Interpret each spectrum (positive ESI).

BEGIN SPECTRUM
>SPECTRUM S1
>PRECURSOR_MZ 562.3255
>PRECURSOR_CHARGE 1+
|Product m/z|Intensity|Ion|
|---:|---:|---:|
|95.0854|2||
|104.1069|100|C5H14NO+|
|109.1012|2||
|123.1169|1||
|162.9472|2||
|180.9562|1||
|236.9838|1||
|279.2314|1||
|293.2472|2||
|307.2636|2||
|321.2813|1||
|405.3726|2||
|419.3848|2||
|447.2186|7||
|459.2210|1||
|463.3809|2||
|477.3931|1||
|503.2530|24|C23H45KO7P+ (C3H9N lost)|
|506.2911|5||
|525.4675|1||
|543.4783|4||
|562.3235|8|C26H54KNO7P+ precursor|
END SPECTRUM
A weak lead: LPC 18:0, C26H54NO7P, [M+K]+. Retention 554 s.

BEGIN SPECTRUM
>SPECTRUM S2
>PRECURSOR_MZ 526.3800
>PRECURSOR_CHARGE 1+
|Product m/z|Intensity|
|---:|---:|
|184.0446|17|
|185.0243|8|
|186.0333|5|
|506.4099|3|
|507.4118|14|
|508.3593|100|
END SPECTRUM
Ion formula probably C26H55NO7P+. The selected precursor is its M+2 isotope peak. Retention 556 s.

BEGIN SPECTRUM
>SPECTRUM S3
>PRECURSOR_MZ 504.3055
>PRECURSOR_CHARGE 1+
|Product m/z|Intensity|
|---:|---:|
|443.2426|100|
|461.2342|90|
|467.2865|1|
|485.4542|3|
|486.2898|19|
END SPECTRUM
Ion formula probably C23H48NNaO7P+. A better scan would help confirm this. Retention 567 s.

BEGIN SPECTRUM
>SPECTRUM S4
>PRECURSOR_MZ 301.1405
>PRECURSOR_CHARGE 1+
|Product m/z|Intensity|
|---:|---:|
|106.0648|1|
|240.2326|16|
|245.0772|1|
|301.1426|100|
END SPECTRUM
Ion formula probably C16H22NaO4+. Retention 570 s.

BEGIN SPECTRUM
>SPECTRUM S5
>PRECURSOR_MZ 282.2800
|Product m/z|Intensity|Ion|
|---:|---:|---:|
|95.0854|6|C7H11+|
|97.1011|11|C7H13+|
|100.0756|5|C5H10NO+|
|109.1012|5|C8H13+|
|111.0805|3|C7H11O+|
|111.1169|7|C8H15+|
|114.0914|8|C6H12NO+|
|121.1013|5|C9H13+|
|123.1170|3|C9H15+|
|125.0963|4|C8H13O+|
|128.1072|7|C7H14NO+|
|135.1171|9|C10H15+|
|139.1119|4|C9H15O+|
|142.1229|5|C8H16NO+|
|149.1327|8|C11H17+|
|156.1386|4|C9H18NO+|
|163.1483|6||
|170.1542|4|C10H20NO+|
|177.1641|4||
|247.2425|31|C18H31+ (H2O + NH3 lost)|
|265.2528|28|C18H33O+ (NH3 lost)|
|282.2794|100|C18H36NO+ precursor|
END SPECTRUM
A weak lead: FA 18:1 amide, C18H35NO, [M+H]+. Retention 577 s.

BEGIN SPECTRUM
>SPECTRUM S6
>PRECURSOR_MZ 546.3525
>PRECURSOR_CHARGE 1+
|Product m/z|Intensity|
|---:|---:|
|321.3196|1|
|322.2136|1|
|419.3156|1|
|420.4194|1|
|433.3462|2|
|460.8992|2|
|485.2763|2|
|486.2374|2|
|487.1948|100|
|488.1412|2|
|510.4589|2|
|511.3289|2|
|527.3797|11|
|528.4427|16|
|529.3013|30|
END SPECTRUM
Ion formula probably C26H54NNaO7P+. Much of the strong signal is not assigned to this ion. Retention 581 s.

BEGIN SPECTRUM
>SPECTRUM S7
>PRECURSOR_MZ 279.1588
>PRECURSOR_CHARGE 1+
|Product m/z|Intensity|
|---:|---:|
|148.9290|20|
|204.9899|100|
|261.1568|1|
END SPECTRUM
Ion formula probably C16H23O4+. Much of the strong signal is not assigned to this ion. Retention 582 s.

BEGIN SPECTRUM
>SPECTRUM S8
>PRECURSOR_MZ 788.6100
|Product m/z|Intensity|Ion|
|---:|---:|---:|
|97.1011|7|C7H13+|
|99.1170|1||
|111.1169|5|C8H15+|
|113.1324|1||
|117.0911|13|C6H13O2+|
|125.1328|2||
|131.0705|6|C6H11O3+|
|133.0862|100|C6H13O3+|
|135.1019|2||
|161.1174|2||
|175.0966|4|C8H15O4+|
|177.1124|36|C8H17O4+|
|184.0738|4||
|221.1387|6|C10H21O5+|
|225.2589|2||
|265.1652|2||
|269.2840|2||
|309.1937|1||
|313.3106|6|C20H41O2+|
|357.3367|3||
|771.5873|2||
|788.6160|3|C40H86NO13+ precursor|
END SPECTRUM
Tentatively CCCCCCCCCCCCCCCCOCCOCCOCCOCCOCCOCCOCCOCCOCCOCCOCCOCCO or a related isomer (C40H82O13, [M+NH4]+). Likely class: Organooxygen compounds. Retention 584 s.
Structure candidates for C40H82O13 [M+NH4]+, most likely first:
- CCCCCCCCCCCCCCCCOCCOCCOCCOCCOCCOCCOCCOCCOCCOCCOCCOCCO (58%)
- CCCCCCCCC(CCCCCC)COCCOCCOCCOCCOCCOCCOCCOCCOCCOCCOCCOCCO (4%)
- something else (38%)

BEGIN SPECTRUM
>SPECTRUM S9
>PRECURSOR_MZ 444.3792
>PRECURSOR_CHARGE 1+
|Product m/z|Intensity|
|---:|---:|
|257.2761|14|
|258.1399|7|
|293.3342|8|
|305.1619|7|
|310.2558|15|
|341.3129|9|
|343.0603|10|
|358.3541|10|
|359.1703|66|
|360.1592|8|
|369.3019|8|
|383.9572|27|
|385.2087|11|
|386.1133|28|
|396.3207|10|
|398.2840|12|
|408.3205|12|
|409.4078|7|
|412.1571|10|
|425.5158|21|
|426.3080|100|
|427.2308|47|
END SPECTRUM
Likely siloxane background ion. A better scan would help confirm this. Retention 586 s.

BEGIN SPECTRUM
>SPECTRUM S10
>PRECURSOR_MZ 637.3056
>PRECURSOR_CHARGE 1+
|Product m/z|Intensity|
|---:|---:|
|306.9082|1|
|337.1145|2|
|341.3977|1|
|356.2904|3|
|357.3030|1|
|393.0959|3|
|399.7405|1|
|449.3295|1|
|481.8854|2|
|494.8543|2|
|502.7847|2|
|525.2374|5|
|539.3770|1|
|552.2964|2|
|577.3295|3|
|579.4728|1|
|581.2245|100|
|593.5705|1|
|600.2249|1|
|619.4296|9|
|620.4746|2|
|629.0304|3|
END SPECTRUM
Ion formula probably C33H51O8P2+. A better scan would help confirm this. Much of the strong signal is not assigned to this ion. Retention 589 s.

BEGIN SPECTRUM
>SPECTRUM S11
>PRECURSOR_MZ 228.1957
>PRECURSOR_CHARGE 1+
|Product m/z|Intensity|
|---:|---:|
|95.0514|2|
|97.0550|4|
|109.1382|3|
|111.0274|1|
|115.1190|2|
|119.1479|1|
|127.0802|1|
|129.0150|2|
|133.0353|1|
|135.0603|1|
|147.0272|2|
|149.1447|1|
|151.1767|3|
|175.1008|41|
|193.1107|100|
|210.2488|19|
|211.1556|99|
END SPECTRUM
Ion formula probably C13H26NO2+. A better scan would help confirm this. Much of the strong signal is not assigned to this ion. Retention 591 s.

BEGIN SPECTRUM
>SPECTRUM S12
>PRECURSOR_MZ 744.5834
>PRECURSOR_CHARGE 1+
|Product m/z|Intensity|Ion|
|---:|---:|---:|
|97.1010|8|C7H13+|
|99.1166|2||
|111.1169|5|C8H15+|
|113.1324|2||
|117.0910|12|C6H13O2+|
|125.1326|2||
|131.0704|5|C6H11O3+|
|133.0860|100|C6H13O3+|
|135.1018|2||
|161.1175|2||
|175.0966|3||
|177.1122|31|C8H17O4+|
|184.0734|9||
|221.1386|3||
|269.2845|1||
|313.3100|3||
END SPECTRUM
Tentatively CCCCCCCCCCCCCCCCOCCOCCOCCOCCOCCOCCOCCOCCOCCOCCOCCO or a related isomer (C38H78O12, [M+NH4]+). Likely class: Organooxygen compounds. Retention 591 s.
Structure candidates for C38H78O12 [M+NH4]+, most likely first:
- CCCCCCCCCCCCCCCCOCCOCCOCCOCCOCCOCCOCCOCCOCCOCCOCCO (62%)
- something else (38%)

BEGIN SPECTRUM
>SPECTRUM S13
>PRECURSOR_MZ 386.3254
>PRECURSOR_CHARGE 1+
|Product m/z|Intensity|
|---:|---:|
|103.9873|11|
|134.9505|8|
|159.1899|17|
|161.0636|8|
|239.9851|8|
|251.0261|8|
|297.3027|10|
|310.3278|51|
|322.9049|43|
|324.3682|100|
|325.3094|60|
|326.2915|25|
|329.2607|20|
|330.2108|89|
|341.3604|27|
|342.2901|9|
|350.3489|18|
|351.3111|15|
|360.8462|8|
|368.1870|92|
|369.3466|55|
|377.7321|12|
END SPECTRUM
Ion formula probably C22H44NO4+. Much of the strong signal is not assigned to this ion. Retention 595 s.

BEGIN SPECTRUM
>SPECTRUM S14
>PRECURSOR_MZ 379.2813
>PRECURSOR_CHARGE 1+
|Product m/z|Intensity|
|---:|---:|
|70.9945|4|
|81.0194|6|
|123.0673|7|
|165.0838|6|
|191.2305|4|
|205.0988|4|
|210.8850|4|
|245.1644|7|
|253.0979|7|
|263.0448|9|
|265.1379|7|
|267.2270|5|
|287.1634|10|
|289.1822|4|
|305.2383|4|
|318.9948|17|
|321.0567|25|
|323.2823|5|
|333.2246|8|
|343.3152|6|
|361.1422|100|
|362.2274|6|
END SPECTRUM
Ion formula C21H40NaO4+; adduct and structure open. This ion alone may not settle the call. Much of the strong signal is not assigned to this ion. Retention 597 s.

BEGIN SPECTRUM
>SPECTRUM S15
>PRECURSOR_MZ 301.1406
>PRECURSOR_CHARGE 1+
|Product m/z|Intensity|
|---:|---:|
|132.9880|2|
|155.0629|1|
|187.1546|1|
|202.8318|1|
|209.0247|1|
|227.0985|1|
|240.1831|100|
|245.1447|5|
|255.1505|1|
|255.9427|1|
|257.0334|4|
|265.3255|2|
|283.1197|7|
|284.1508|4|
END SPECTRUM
Ion formula C16H22NaO4+; adduct and structure open. This ion alone may not settle the call. Much of the strong signal is not assigned to this ion. Retention 597 s.

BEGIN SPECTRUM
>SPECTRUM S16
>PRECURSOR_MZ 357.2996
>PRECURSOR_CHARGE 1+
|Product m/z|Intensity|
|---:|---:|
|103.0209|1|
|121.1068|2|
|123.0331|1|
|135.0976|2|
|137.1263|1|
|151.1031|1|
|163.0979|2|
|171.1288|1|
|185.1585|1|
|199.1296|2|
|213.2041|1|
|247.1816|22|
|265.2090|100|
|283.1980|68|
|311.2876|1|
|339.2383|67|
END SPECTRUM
Ion formula C21H41O4+; adduct and structure open. A better scan would help confirm this. Much of the strong signal is not assigned to this ion. Retention 600 s.

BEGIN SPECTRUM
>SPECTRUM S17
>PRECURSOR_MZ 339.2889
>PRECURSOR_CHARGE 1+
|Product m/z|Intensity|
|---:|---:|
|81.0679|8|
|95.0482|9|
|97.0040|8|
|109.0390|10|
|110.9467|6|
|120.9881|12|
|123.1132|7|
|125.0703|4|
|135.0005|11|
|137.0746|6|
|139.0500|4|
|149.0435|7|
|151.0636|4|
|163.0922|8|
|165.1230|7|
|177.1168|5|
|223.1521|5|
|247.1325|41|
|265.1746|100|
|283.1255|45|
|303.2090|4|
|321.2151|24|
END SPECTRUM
Ion formula C21H39O3+; adduct and structure open. A better scan would help confirm this. Much of the strong signal is not assigned to this ion. Retention 602 s.

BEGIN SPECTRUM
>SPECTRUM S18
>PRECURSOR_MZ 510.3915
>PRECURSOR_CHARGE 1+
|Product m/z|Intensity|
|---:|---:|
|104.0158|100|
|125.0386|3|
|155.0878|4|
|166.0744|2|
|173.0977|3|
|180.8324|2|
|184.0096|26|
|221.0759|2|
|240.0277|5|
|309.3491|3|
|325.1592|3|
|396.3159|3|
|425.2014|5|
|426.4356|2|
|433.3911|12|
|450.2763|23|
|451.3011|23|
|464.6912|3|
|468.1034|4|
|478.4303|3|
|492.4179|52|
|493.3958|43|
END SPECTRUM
Ion formula probably C26H57NO6P+. Much of the strong signal is not assigned to this ion. Retention 605 s.

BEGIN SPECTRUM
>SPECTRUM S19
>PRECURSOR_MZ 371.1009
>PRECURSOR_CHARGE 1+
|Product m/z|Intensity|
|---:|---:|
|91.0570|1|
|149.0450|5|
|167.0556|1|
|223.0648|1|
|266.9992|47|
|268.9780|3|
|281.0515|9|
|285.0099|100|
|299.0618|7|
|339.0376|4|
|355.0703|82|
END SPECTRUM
Likely siloxane background ion. A better scan would help confirm this. Retention 613 s.

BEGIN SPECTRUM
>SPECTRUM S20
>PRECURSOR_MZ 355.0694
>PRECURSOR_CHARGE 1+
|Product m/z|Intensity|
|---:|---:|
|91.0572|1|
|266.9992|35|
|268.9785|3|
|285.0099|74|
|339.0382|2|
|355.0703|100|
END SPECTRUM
Likely siloxane background ion. Retention 615 s.

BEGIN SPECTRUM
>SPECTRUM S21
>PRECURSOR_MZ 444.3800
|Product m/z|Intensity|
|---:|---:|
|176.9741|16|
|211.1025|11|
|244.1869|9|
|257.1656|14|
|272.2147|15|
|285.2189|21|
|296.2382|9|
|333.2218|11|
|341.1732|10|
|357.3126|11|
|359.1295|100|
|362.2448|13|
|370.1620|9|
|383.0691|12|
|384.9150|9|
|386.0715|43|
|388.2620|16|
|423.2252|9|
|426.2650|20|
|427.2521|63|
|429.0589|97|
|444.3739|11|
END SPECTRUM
Likely siloxane background ion. A better scan would help confirm this. Retention 621 s.

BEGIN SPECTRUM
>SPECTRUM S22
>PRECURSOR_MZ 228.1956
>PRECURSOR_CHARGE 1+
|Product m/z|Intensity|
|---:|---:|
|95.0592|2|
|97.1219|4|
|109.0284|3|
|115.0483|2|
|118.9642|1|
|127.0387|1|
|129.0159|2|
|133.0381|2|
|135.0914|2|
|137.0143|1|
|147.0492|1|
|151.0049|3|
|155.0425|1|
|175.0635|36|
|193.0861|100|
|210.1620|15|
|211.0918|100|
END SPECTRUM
Ion formula C13H26NO2+; adduct and structure open. A better scan would help confirm this. Much of the strong signal is not assigned to this ion. Retention 621 s.

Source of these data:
Instrument: LTQ Velos ETD
Method: LC-MS/MS lipidomics positive mode
Run type: pooled QC
Dataset: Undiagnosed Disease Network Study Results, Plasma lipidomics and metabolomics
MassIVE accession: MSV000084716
